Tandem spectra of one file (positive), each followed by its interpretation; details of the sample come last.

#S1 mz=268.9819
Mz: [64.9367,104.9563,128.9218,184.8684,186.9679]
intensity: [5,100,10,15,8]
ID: Reads as inorganic or metal-containing ion. Estimated probability 0.80. Elutes at 6.4 min.

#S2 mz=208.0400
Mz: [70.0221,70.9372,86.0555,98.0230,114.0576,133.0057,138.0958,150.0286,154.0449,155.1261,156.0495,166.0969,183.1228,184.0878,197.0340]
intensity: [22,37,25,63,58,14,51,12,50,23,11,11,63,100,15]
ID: Fragments with one fitting formula: 98.0230 C4H4NO2+. Elutes at 4.2 min.

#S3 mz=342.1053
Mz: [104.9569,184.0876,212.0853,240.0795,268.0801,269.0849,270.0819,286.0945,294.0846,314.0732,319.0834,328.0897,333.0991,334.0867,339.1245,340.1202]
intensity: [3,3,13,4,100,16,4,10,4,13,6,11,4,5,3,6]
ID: Precursor loses C2H4 to 314.0732. Elutes at 4.5 min.

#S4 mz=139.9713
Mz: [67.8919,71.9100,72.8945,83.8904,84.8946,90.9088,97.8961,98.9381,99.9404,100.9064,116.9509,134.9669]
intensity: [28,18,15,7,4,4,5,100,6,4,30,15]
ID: Reads as inorganic or metal-containing ion. Estimated probability 0.80. Elutes at 9.7 min.

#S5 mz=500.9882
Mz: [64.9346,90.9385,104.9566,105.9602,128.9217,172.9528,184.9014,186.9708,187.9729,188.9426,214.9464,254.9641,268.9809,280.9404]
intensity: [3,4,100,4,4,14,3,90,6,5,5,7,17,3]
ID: Reads as inorganic or metal-containing ion. Estimated probability 0.80. Elutes at 9.5 min.

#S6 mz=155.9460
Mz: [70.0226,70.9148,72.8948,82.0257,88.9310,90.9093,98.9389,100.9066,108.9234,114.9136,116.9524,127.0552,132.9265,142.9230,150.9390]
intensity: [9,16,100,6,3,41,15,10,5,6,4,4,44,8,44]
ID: Reads as inorganic or metal-containing ion. Estimated probability 0.80. Elutes at 9.9 min.

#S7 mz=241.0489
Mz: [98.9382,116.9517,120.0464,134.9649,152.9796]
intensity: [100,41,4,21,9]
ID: Reads as inorganic or metal-containing ion. Estimated probability 0.80. Elutes at 2.9 min.

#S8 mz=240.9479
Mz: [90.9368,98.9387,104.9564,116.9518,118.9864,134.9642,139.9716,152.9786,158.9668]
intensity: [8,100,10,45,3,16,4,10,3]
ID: Reads as inorganic or metal-containing ion. Estimated probability 0.80. Elutes at 9.5 min.

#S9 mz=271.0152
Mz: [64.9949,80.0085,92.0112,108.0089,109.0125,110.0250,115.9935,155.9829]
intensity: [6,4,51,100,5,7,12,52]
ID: Candidate ion formulas, none certain: C10H9Cl2N4O+, score 0.54. Top candidate: [M+H]+ of C10H8Cl2N4O. Elutes at 2.6 min.

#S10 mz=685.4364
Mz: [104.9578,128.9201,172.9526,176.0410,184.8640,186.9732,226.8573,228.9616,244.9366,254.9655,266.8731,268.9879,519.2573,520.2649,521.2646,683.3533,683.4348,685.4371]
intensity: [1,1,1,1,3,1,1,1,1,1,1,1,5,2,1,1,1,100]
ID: Ion formula probably C42H63NaO4P+. Another ion of the same compound would help confirm this. Elutes at 7.3 min.

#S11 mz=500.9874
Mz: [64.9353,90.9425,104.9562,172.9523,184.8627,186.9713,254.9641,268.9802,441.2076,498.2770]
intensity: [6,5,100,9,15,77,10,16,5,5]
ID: Reads as inorganic or metal-containing ion. Estimated probability 0.80. Elutes at 6.3 min.

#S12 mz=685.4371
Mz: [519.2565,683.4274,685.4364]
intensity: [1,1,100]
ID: Ion formula C42H63NaO4P+; adduct and structure open. Another ion of the same compound would help confirm this. Elutes at 8.2 min.

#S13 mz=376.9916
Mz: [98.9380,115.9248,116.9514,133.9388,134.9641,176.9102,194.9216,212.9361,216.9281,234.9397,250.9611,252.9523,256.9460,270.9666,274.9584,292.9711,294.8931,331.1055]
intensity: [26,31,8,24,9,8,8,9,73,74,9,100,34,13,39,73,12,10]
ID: Reads as inorganic or metal-containing ion. Estimated probability 0.80. Elutes at 9.7 min.

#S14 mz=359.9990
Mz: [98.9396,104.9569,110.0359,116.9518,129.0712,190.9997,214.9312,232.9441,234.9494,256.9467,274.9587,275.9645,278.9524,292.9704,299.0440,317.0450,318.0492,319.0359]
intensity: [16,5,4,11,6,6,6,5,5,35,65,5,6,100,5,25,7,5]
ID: Reads as inorganic or metal-containing ion. Estimated probability 0.80. Elutes at 9.8 min.

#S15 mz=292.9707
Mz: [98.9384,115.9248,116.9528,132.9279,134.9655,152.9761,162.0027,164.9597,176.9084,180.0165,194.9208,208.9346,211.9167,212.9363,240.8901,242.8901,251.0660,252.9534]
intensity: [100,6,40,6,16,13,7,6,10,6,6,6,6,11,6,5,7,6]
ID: Reads as inorganic or metal-containing ion. Estimated probability 0.80. Elutes at 9.7 min.

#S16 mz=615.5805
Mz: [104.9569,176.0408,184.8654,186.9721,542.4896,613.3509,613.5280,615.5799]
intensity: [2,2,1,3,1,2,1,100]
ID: Reads as inorganic or metal-containing ion. Estimated probability 0.80. Elutes at 8.9 min.

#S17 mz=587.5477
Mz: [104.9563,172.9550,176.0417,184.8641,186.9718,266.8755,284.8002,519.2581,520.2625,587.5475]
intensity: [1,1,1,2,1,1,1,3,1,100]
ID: Reads as inorganic or metal-containing ion. A better scan would help confirm this. Estimated probability 0.78. Elutes at 7.2 min.

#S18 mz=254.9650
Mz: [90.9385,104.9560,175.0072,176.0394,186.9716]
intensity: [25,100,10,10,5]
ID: Reads as inorganic or metal-containing ion. Estimated probability 0.80. Elutes at 7.7 min.

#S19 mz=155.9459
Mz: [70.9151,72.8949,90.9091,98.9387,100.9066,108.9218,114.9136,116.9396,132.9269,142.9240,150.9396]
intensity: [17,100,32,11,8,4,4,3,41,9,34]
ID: Reads as inorganic or metal-containing ion. Estimated probability 0.80. Elutes at 9.6 min.

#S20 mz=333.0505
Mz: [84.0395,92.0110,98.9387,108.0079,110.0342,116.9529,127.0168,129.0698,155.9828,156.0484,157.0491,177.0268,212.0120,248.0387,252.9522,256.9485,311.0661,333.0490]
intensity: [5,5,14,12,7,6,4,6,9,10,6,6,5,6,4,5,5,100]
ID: Reads as inorganic or metal-containing ion. A better scan would help confirm this. Estimated probability 0.75. Elutes at 3.3 min.

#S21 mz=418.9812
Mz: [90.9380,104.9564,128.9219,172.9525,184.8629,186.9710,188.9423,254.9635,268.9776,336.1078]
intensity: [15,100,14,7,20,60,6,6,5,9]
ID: Reads as inorganic or metal-containing ion. Estimated probability 0.80. Elutes at 6.2 min.

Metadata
MS platform: impact HD
Run details: run type: pooled QC
Study: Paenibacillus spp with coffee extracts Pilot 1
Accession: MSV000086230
